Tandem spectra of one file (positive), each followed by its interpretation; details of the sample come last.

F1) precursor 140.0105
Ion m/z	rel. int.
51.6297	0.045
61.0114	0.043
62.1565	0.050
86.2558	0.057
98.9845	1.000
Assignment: Composition C2H7NO4P+; not identified further. A better scan would help confirm this. (p = 0.96). Retention time: 14.0 min. CE 53.

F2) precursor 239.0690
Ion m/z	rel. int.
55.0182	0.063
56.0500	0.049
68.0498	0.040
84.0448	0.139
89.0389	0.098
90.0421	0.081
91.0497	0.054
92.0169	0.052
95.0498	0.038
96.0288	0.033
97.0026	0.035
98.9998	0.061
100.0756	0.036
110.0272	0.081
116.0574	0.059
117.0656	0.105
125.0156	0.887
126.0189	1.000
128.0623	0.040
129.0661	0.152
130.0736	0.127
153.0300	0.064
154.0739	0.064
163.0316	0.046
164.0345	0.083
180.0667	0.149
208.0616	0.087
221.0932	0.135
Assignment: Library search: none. Formula: undetermined. The spectrum may be mixed. Retention time: 14.2 min. CE 53.

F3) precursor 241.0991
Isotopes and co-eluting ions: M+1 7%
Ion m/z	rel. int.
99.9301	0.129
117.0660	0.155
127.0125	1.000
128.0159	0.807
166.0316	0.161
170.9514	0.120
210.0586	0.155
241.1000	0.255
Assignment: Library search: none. Formula: undetermined. Losses from the precursor: CH5N to 210.0586. Retention time: 14.5 min. CE 53.

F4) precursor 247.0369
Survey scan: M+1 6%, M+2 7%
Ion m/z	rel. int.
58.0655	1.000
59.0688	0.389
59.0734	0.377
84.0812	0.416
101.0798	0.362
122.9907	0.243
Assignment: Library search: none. Formula: undetermined. Retention time: 17.0 min. CE 53.

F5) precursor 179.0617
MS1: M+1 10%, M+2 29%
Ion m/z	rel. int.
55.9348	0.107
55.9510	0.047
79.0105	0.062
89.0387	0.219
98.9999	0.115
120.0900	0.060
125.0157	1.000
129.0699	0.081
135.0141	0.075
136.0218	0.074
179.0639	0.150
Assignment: Tentative composition C11H12Cl+. (p = 0.69). Retention time: 17.9 min. CE 53.
Candidates for C11H13ClO [M+H-H2O]+, with the chance of each: 1-(4-chlorophenyl)cyclopentan-1-ol, OC1(c2ccc(Cl)cc2)CCCC1: 13%; 1-(2-chlorophenyl)cyclopentan-1-ol, OC1(c2ccccc2Cl)CCCC1: 6%; not listed: 81%

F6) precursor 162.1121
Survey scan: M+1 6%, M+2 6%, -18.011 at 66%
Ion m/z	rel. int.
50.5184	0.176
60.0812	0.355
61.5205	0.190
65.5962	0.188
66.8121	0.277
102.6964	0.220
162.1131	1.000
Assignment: Composition C7H16NO3+; not identified further. A better scan would help confirm this. Retention time: 18.0 min. CE 53.

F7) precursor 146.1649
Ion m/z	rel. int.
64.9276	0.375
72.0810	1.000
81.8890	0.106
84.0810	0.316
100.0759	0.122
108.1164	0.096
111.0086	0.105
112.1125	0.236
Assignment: Composition C7H20N3+; not identified further. A better scan would help confirm this. Some main peaks are unassigned, so the spectrum may be mixed. The spectrum may be mixed. Retention time: 18.4 min. CE 53.

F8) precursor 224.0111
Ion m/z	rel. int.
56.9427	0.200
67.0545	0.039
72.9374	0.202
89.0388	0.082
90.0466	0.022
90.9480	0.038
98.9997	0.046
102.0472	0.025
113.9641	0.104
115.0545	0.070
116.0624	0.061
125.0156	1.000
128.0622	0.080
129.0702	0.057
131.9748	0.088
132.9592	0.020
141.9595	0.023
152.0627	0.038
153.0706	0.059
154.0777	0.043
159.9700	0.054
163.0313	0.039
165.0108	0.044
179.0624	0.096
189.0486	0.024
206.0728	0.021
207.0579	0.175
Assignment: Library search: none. Formula: undetermined. The spectrum may be mixed. Retention time: 19.3 min. CE 53.

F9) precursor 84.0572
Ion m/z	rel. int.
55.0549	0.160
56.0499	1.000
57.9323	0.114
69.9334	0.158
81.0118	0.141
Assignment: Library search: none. Formula: undetermined. The spectrum may be mixed. Retention time: 20.4 min. CE 53.

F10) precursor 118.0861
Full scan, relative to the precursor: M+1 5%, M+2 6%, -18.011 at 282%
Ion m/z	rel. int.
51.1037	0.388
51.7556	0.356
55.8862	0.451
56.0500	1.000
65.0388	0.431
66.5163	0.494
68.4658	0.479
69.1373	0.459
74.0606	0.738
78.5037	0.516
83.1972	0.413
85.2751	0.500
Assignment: Composition C5H12NO2+; not identified further. Some main peaks are unassigned, so the spectrum may be mixed. Retention time: 21.1 min. CE 53.

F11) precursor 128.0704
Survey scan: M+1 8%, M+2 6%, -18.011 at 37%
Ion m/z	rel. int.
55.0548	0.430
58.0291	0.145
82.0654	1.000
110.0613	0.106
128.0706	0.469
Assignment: C6H10NO2+; most likely C6H9NO2 as [M+H]+. No structure assigned. (p = 0.85). Retention time: 21.2 min. CE 53.

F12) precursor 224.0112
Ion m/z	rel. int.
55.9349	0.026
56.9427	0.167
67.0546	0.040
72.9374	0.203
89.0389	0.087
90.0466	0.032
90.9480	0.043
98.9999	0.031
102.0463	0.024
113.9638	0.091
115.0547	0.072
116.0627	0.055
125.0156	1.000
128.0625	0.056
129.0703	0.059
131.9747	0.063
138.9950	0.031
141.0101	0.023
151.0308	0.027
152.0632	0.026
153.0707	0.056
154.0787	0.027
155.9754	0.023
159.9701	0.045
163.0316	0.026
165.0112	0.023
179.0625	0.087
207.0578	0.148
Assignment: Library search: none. Formula: undetermined. The spectrum may be mixed. Retention time: 21.5 min. CE 53.

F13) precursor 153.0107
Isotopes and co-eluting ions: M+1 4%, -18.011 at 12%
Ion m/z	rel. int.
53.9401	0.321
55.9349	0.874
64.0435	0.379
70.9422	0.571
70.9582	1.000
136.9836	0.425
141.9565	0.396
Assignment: Likely inorganic or metal-containing ion. A better scan would help confirm this. (p = 0.78). Retention time: 22.9 min. CE 53.

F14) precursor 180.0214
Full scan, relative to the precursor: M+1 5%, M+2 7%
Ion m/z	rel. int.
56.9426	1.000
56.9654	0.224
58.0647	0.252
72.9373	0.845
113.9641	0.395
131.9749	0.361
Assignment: Likely inorganic or metal-containing ion. (p = 0.80). Retention time: 26.1 min. CE 53.

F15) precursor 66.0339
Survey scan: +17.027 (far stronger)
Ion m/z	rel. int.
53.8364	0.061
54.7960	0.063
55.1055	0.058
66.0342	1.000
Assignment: Tentative composition C4H4N+. This ion alone may not settle the call. Retention time: 28.4 min. CE 53.

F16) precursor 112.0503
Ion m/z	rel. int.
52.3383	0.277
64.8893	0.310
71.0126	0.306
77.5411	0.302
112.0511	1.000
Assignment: Composition C4H6N3O+; not identified further. A better scan would help confirm this. Retention time: 32.0 min. CE 53.

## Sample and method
Organism or sample type: Rattus norvegicus
Acquired on: Thermo Q Exactive Orbitrap
Preparation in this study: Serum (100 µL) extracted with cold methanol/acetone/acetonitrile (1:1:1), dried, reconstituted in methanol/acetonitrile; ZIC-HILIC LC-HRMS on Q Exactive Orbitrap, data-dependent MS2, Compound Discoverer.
Material: serum
Treatment: fluoxetine
Time: 3 weeks treatment
Dose: 15 mg/kg/day
Health: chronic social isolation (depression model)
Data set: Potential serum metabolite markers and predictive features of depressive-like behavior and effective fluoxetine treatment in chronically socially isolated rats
